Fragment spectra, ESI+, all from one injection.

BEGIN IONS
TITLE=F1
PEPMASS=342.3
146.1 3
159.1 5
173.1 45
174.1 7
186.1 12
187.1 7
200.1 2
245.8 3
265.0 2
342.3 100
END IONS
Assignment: [M+H]+ of C23H35NO; probably Dihydroevocarpine, CCCCCCCCCCCCCc1cc(=O)c2ccccc2n1C or a near isomer. Estimated probability 0.83. Eluted at 4.6 min.
Possible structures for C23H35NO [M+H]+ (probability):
- Dihydroevocarpine, CCCCCCCCCCCCCc1cc(=O)c2ccccc2n1C 0.38
- something else 0.62

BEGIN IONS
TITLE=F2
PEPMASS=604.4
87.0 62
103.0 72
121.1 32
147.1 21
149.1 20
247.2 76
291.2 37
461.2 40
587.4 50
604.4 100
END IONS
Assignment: Ion formula probably C31H58NO10+. This scan alone may not settle the call. Estimated probability 0.72. Eluted at 4.1 min.

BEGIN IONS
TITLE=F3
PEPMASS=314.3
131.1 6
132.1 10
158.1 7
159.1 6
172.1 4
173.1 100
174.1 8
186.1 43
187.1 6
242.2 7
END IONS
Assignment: [M+H]+ of C21H31NO; a weak lead is 3-methyl-2-undecyl-1H-quinolin-4-one, CCCCCCCCCCCc1[nH]c2ccccc2c(=O)c1C or something close to it. Class: Quinolines and derivatives. Estimated probability 0.57. Eluted at 4.2 min.
Possible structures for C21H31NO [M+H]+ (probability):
- 3-methyl-2-undecyl-1H-quinolin-4-one, CCCCCCCCCCCc1[nH]c2ccccc2c(=O)c1C 0.57
- 1-methyl-2-undecylquinolin-4-one, CCCCCCCCCCCc1cc(=O)c2ccccc2n1C 0.12
- something else 0.31

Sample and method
Instrument: Maxis II HD Bruker q-TOF
Preparation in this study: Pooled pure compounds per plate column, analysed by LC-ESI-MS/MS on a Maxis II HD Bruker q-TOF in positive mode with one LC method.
Run details: run type: standard
Data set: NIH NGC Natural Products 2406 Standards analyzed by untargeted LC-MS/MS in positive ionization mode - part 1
